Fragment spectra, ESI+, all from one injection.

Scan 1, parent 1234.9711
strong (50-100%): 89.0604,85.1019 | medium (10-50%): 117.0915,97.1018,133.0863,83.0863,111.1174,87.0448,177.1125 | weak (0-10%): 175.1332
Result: By mass alone: 133.0863 C6H13O3+, 117.0915 C6H13O2+, 111.1174 C8H15+, 97.1018 C7H13+, 89.0604 C4H9O2+, 87.0448 C4H7O2+, 85.1019 C6H13+, 83.0863 C6H11+. Commonly read as 133.0863 (polyethylene glycol unit), 89.0604 (polyethylene glycol unit), though other structures fit. Formula: undetermined. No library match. Retention 10.7 min.

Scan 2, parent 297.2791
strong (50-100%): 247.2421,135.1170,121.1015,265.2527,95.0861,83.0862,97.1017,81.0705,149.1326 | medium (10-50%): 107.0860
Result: Likely formula C19H36O2 ([M+H]+, ion C19H37O2+). (p = 0.84). Retention 10.4 min.
Assigned peaks: 81.0705 = C6H9+ | 83.0862 = C6H11+ | 95.0861 = C7H11+ | 97.1017 = C7H13+ | 107.0860 = C8H11+ | 121.1015 = C9H13+ | 135.1170 = C10H15+ | 149.1326 = C11H17+ | 247.2421 = C18H31+ (loss of CH6O2) | 265.2527 = C18H33O+ (loss of CH4O)

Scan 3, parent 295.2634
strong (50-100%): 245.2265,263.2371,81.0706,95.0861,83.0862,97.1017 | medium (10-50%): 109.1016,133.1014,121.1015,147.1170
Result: Tentatively the lipid FA 18:1;O methyl ester (C19H36O3, [M+H-H2O]+). (p = 0.64). Retention 10.7 min.
Assigned peaks: 81.0706 = C6H9+ | 83.0862 = C6H11+ | 95.0861 = C7H11+ | 97.1017 = C7H13+ | 109.1016 = C8H13+ | 121.1015 = C9H13+ | 133.1014 = C10H13+ | 147.1170 = C11H15+ | 245.2265 = C18H29+ (loss of CH6O2) | 263.2371 = C18H31O+ (loss of CH4O)

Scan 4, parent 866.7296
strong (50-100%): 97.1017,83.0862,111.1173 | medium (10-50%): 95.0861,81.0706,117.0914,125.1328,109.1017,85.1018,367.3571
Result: By mass alone: 125.1328 C9H17+, 117.0914 C6H13O2+, 111.1173 C8H15+, 109.1017 C8H13+, 97.1017 C7H13+, 95.0861 C7H11+, 85.1018 C6H13+, 83.0862 C6H11+, 81.0706 C6H9+. Formula: undetermined. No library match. Retention 10.4 min.

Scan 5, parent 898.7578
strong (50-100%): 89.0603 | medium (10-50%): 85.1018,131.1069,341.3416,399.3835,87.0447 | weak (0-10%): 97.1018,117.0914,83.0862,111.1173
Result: Tentative composition C49H104NO12+. (p = 0.62). Retention 10.7 min.
Assigned peaks: 83.0862 = C6H11+ | 85.1018 = C6H13+ | 87.0447 = C4H7O2+ | 97.1018 = C7H13+ | 111.1173 = C8H15+ | 117.0914 = C6H13O2+ | 131.1069 = C7H15O2+ | 341.3416 = C22H45O2+ | 399.3835 = C25H51O3+

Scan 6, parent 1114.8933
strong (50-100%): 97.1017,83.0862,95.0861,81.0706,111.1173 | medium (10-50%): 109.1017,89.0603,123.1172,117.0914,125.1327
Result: By mass alone: 125.1327 C9H17+, 123.1172 C9H15+, 117.0914 C6H13O2+, 111.1173 C8H15+, 109.1017 C8H13+, 97.1017 C7H13+, 95.0861 C7H11+, 89.0603 C4H9O2+, 83.0862 C6H11+, 81.0706 C6H9+. Commonly read as 89.0603 (polyethylene glycol unit), though other structures fit. Formula: undetermined. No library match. Retention 10.6 min.

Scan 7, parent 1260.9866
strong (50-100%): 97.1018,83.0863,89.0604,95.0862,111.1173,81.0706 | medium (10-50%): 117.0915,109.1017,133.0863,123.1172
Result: By mass alone: 133.0863 C6H13O3+, 123.1172 C9H15+, 117.0915 C6H13O2+, 111.1173 C8H15+, 109.1017 C8H13+, 97.1018 C7H13+, 95.0862 C7H11+, 89.0604 C4H9O2+, 83.0863 C6H11+, 81.0706 C6H9+. Commonly read as 133.0863 (polyethylene glycol unit), 89.0604 (polyethylene glycol unit), though other structures fit. Formula: undetermined. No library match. Retention 10.7 min.

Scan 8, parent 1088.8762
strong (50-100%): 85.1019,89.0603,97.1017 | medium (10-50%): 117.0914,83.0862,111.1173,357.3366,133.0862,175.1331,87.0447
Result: By mass alone: 133.0862 C6H13O3+, 117.0914 C6H13O2+, 111.1173 C8H15+, 97.1017 C7H13+, 89.0603 C4H9O2+, 87.0447 C4H7O2+, 85.1019 C6H13+, 83.0862 C6H11+. Commonly read as 133.0862 (polyethylene glycol unit), 89.0603 (polyethylene glycol unit), though other structures fit. Formula: undetermined. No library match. Retention 10.4 min.

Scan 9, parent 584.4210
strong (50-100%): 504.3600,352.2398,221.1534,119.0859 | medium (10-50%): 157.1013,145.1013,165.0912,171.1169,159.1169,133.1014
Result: By mass alone: 171.1169 C13H15+, 159.1169 C12H15+, 157.1013 C12H13+, 145.1013 C11H13+, 133.1014 C10H13+, 119.0859 C9H11+. Ranked ion formulas (unconfirmed): C38H54N3O2+ (score 0.13, explains 100%). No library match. Retention 10.7 min.

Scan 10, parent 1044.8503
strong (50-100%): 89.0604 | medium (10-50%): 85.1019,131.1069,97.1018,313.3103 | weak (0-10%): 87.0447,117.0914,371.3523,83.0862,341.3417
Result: Tentative composition C56H118NO15+. (p = 0.59). Retention 10.7 min.
Assigned peaks: 83.0862 = C6H11+ | 85.1019 = C6H13+ | 87.0447 = C4H7O2+ | 97.1018 = C7H13+ | 117.0914 = C6H13O2+ | 131.1069 = C7H15O2+ | 313.3103 = C20H41O2+ | 341.3417 = C22H45O2+ | 371.3523 = C23H47O3+

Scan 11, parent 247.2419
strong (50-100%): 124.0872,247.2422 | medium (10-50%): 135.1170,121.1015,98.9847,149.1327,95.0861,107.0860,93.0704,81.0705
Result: Ion formula C18H31+; adduct and structure open. (p = 1.00). Retention 10.4 min.
Ranked candidates: octadeca-7,9,12-trien-6-ol, CCCCCC=CCC=CC=CC(O)CCCCC as [M+H-H2O]+ 0.16 | octadeca-9,12,15-trien-8-ol, CCC=CCC=CCC=CC(O)CCCCCCC as [M+H-H2O]+ 0.08 | octadeca-3,6,9,12-tetraene, CCC=CCC=CCC=CCC=CCCCCC as [M+H]+ 0.06 | none of these 0.70
Assigned peaks: 81.0705 = C6H9+ | 93.0704 = C7H9+ | 95.0861 = C7H11+ | 107.0860 = C8H11+ | 121.1015 = C9H13+ | 135.1170 = C10H15+ | 149.1327 = C11H17+ (loss of C7H14) | 247.2422 = C18H31+ (precursor)

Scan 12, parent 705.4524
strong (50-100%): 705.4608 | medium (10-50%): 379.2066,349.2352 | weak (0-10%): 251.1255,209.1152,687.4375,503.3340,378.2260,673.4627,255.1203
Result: Formula: undetermined. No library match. Retention 10.5 min.

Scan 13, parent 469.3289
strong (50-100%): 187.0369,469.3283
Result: Tentative composition C28H46NaO4+. Another ion of the same compound would help confirm this. (p = 0.50). Retention 10.5 min.
Assigned peaks: 187.0369 = C9H8NaO3+ | 469.3283 = C28H46NaO4+ (precursor)

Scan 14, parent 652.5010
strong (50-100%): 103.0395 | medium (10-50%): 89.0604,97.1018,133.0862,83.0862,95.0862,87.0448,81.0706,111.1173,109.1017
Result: Likely formula C34H66O10 ([M+NH4]+, ion C34H70NO10+). Likely class: Carboxylic acids and derivatives. (p = 0.86). Retention 10.6 min.
Ranked candidates for C34H66O10 [M+NH4]+: CCCCCCCCC=CCCCCCCCCOCCOCCOCCOCCOCCOCCOCCOCC(=O)O (in silico) 0.21 | none of these 0.79
Assigned peaks: 81.0706 = C6H9+ | 83.0862 = C6H11+ | 87.0448 = C4H7O2+ | 95.0862 = C7H11+ | 97.1018 = C7H13+ | 103.0395 = C4H7O3+ | 109.1017 = C8H13+ | 111.1173 = C8H15+

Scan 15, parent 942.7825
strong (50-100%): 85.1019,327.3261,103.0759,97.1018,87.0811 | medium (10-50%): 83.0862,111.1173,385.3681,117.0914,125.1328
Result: Tentative composition C51H108NO13+. (p = 0.62). Retention 10.7 min.
Assigned peaks: 83.0862 = C6H11+ | 85.1019 = C6H13+ | 87.0811 = C5H11O+ | 97.1018 = C7H13+ | 103.0759 = C5H11O2+ | 111.1173 = C8H15+ | 117.0914 = C6H13O2+ | 125.1328 = C9H17+ | 327.3261 = C21H43O2+ | 385.3681 = C24H49O3+

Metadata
Organism: Mus musculus
MS platform: Q Exactive
Study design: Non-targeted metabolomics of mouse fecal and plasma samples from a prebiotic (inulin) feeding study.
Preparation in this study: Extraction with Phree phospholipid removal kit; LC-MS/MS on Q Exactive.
Extract: Phree phospholipid removal kit
Treatment: inulin prebiotic
Material: feces
Dataset: Plasma and Fecal Samples
